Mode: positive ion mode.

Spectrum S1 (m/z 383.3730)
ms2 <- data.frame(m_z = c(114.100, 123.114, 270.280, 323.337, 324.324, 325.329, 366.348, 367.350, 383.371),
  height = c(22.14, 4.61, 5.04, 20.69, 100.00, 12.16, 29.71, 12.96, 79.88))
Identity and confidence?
Mass differences fit NH3 to 366.348. Candidate ion formulas, none certain: C22H47N4O+ (46% of fragment height). The first would be C22H46N4O as [M+H]+. Assuming C22H47N4O+: fragments: 366.348 C22H44N3O+, 270.280 C17H36NO+. Retention time: 383 s.

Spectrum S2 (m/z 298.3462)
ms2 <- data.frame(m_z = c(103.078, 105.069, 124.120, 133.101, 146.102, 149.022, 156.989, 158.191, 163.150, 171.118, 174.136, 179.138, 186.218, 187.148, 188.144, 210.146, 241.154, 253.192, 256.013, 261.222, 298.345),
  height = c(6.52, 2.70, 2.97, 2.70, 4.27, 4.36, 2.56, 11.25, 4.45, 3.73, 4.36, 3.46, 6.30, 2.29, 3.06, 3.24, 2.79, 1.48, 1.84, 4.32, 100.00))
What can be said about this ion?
Tentative composition C20H44N+. Retention time: 380 s.

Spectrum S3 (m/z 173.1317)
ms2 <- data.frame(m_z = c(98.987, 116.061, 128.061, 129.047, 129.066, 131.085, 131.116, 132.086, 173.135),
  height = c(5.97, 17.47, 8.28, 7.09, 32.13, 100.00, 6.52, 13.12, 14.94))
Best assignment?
Ion formula C13H17+; adduct and structure open. This scan alone may not settle the call. Confidence 0.94. Retention time: 400 s.
Annotated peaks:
131.085 C10H11+ (C3H6 lost)

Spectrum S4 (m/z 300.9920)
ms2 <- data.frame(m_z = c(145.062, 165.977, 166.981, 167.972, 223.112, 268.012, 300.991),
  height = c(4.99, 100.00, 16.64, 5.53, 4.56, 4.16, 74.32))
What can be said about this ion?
Likely formula C14H8N2S3 ([M+H]+, ion C14H9N2S3+). This scan alone may not settle the call. Confidence 0.84. Retention time: 384 s.
Annotated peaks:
165.977 C7H4NS2+ (C7H5NS lost)
300.991 C14H9N2S3+ (precursor)

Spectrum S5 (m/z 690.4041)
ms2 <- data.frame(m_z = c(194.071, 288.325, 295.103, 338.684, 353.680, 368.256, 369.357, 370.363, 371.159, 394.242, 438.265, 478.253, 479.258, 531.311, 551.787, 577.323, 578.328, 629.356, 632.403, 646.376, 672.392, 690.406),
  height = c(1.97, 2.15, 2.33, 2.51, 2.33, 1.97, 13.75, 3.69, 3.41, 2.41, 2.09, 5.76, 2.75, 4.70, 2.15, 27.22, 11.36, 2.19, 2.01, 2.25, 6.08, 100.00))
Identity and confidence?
Tentative composition C33H57N5NaO9+. This ion alone may not settle the call. Confidence 0.73. Retention time: 370 s.
Annotated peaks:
194.071 C12H8N3+
369.357 C21H45N4O+
438.265 C25H37NNaO4+
629.356 C31H50N4NaO8+ (C2H7NO lost)
646.376 C31H53N5NaO8+ (C2H4O lost)
672.392 C33H55N5NaO8+ (H2O lost)
690.406 C33H57N5NaO9+ (precursor)

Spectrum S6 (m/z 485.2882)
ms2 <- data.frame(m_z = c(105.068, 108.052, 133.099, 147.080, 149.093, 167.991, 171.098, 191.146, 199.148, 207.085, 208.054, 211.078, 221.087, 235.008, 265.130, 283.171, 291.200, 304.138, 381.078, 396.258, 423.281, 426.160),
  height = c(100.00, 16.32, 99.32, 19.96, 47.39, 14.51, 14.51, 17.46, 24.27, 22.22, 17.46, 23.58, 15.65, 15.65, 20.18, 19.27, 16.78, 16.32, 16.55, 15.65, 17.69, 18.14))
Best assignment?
Tentative composition C29H41O6+. This scan alone may not settle the call. Some main peaks are unassigned, so the spectrum may be mixed. Retention time: 424 s.

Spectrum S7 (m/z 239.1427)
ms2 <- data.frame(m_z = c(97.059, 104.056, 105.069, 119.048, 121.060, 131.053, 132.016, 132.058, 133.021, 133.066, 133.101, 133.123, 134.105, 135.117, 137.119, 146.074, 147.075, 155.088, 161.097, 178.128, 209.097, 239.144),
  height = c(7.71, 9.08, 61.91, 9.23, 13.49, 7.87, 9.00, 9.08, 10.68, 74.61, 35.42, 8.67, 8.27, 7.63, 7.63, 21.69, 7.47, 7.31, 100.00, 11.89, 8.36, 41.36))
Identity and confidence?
Likely formula C17H18O ([M+H]+, ion C17H19O+). Confidence 0.74. Retention time: 406 s.
Annotated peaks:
105.069 C8H9+ (C9H10O lost)
133.066 C9H9O+ (C8H10 lost)
133.101 C10H13+ (C7H6O lost)
135.117 C10H15+ (C7H4O lost)
146.074 C10H10O+•
161.097 C11H13O+ (C6H6 lost)
209.097 C15H13O+ (C2H6 lost)
239.144 C17H19O+ (precursor)

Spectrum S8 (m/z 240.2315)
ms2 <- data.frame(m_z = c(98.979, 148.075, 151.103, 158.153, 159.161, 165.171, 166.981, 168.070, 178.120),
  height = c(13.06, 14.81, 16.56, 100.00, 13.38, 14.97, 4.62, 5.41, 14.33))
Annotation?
Likely formula C15H29NO ([M+H]+, ion C15H30NO+). Confidence 0.86. Retention time: 369 s.
Annotated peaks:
158.153 C9H20NO+ (C6H10 lost)

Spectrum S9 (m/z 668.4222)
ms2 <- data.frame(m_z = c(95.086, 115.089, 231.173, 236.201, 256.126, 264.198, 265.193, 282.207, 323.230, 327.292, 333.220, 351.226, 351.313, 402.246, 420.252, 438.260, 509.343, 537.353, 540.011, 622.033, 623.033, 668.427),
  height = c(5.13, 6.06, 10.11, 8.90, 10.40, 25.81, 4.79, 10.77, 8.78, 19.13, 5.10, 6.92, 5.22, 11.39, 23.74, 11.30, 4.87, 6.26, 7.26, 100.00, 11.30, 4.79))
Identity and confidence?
Tentative composition C33H58N5O9+. Confidence 0.58. Retention time: 372 s.
Annotated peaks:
95.086 C7H11+
236.201 C15H26NO+
256.126 C6H18N5O6+
264.198 C16H26NO2+
282.207 C16H28NO3+
323.230 C13H31N4O5+
351.313 C20H39N4O+
420.252 C22H34N3O5+
438.260 C22H36N3O6+
509.343 C24H49N2O9+ (C9H9N3 lost)
668.427 C33H58N5O9+ (precursor)
Ranked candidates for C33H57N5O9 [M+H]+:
Stephensiolide F, CCCCCCC=CCCCC(=O)NC1C(=O)NC(CO)C(=O)NC(CO)C(=O)NC(C(C)C)C(=O)NC(C(C)CC)C(=O)OC1C, p=0.29
other, p=0.71

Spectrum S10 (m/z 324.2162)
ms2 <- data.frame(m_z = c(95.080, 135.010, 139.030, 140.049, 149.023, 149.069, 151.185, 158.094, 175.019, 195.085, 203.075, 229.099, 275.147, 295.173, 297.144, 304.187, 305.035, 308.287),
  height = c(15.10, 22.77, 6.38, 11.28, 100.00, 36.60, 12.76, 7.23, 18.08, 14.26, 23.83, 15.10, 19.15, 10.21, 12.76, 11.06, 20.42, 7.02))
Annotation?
Tentative composition C18H30NO4+. Retention time: 387 s.

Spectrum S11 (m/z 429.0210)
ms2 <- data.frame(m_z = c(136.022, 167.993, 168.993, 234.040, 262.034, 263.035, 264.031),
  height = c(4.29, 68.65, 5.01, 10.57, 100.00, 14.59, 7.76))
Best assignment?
Candidate ion formulas, none certain: C10H15N4O11P2+ (90% of fragment height). Retention time: 417 s.

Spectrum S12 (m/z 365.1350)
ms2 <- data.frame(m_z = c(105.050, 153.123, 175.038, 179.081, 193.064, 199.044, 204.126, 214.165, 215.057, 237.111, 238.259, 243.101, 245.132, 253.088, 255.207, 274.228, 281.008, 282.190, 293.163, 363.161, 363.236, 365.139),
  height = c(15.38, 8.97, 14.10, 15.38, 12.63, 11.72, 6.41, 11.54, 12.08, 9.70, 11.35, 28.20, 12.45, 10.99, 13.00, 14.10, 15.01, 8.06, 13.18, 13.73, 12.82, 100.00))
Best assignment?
Ion formula C20H22NaO5+; adduct and structure open. This ion alone may not settle the call. Retention time: 374 s.

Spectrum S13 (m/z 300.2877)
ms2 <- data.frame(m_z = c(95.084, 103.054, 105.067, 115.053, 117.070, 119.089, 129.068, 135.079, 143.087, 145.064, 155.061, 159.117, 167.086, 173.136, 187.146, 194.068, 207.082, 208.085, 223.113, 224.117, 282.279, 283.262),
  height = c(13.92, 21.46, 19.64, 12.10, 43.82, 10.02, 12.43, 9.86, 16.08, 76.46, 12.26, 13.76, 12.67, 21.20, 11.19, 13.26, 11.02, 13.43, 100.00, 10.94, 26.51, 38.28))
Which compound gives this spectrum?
Ion formula C18H38NO2+; adduct and structure open. This scan alone may not settle the call. Some main peaks are unassigned, so the spectrum may be mixed. Retention time: 413 s.

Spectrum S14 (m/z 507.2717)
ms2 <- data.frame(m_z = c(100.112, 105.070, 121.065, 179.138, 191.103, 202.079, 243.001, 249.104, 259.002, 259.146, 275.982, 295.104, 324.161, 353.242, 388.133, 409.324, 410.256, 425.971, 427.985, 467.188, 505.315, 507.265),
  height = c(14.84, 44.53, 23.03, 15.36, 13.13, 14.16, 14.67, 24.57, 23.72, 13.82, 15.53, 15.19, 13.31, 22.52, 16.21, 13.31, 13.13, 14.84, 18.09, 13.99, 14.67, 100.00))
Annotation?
By mass alone: 105.070 C8H9+, 100.112 C6H14N+. Retention time: 424 s.

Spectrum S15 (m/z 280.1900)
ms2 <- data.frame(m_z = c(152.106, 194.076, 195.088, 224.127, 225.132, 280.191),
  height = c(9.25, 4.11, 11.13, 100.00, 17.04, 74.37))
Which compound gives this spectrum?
Likely formula C16H25NO3 ([M+H]+, ion C16H26NO3+). This scan alone may not settle the call. Confidence 0.84. Retention time: 360 s.
Annotated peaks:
152.106 C9H14NO+ (C7H12O2 lost)
195.088 C10H13NO3+•
224.127 C12H18NO3+ (C4H8 lost)
280.191 C16H26NO3+ (precursor)

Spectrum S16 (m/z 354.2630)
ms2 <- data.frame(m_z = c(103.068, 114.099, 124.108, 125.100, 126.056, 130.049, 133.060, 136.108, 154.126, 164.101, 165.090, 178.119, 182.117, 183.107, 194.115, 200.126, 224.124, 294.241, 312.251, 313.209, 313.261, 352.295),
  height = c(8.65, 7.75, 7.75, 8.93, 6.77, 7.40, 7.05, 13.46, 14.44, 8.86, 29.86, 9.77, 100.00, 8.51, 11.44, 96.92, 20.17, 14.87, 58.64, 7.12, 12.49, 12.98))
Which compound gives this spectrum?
Ion formula C20H36NO4+; adduct and structure open. This scan alone may not settle the call. Retention time: 367 s.

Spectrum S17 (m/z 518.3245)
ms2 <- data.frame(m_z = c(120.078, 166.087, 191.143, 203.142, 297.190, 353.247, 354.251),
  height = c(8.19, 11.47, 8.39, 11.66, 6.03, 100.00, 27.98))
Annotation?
Likely the lipid LPC 16:0 (C24H50NO7P, [M+Na]+). This scan alone may not settle the call. Confidence 0.78. Retention time: 362 s.
Annotated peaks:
120.078 C6H11NNa+
166.087 C9H12NO2+
191.143 C13H19O+

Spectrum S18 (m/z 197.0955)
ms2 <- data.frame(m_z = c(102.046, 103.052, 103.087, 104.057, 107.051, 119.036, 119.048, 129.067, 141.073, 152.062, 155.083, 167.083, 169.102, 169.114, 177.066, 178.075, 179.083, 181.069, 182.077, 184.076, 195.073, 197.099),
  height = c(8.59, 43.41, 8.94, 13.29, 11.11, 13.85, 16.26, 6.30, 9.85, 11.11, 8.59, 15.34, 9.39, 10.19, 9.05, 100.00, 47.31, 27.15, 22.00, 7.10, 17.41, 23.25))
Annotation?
Tentative composition C14H13O+. Some main peaks are unassigned, so the spectrum may be mixed. Retention time: 394 s.

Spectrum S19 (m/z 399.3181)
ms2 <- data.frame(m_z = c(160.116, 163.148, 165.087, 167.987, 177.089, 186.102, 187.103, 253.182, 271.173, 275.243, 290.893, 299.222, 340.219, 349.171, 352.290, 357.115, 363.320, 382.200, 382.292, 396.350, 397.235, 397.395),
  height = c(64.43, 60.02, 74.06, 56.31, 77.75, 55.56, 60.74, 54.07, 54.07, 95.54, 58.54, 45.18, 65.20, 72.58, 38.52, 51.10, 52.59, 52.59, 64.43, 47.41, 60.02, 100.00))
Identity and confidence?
Mass differences fit NH3 to 382.292. By mass alone: 163.148 C12H19+. Retention time: 414 s.

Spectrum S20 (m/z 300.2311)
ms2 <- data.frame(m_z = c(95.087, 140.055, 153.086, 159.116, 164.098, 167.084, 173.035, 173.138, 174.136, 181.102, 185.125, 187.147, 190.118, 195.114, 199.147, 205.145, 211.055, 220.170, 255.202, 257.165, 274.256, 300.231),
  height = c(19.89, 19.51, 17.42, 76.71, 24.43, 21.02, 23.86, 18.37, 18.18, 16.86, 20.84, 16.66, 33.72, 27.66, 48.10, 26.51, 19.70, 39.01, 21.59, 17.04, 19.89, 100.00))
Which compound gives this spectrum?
Tentative composition C20H30NO+. This scan alone may not settle the call. Some main peaks are unassigned, so the spectrum may be mixed. Retention time: 361 s.

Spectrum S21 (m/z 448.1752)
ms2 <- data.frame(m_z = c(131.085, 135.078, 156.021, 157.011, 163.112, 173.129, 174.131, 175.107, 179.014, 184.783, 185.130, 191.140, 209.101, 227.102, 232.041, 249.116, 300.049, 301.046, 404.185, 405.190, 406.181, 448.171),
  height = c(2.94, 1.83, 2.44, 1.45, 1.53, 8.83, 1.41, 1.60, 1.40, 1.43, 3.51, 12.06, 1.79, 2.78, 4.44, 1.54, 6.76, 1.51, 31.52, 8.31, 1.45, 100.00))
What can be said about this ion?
Mass differences fit CO2 to 404.185. By mass alone: 131.085 C10H11+. Retention time: 399 s.

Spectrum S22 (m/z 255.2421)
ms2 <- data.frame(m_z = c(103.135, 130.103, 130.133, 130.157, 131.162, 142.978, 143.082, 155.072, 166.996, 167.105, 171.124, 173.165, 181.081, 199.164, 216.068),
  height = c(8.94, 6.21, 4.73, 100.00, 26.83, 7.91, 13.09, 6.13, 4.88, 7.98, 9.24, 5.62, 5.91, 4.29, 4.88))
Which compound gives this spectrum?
Tentative composition C15H31N2O+. This scan alone may not settle the call. Some main peaks are unassigned, so the spectrum may be mixed. Retention time: 364 s.

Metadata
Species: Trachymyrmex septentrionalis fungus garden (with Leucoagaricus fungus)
Instrument: maXis
Health: healthy
Method: UPLC C18 reversed phase, maXis Q-TOF, ESI positive
Extract: dichloromethane-methanol 2:1
Latitude and longitude as deposited: 33.01 N, 81.90 W
Material: fungus garden
Setting: Georgia (colony collection site)
Title: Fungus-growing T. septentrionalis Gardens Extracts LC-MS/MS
Tags: Trachymyrmex septentrionalis
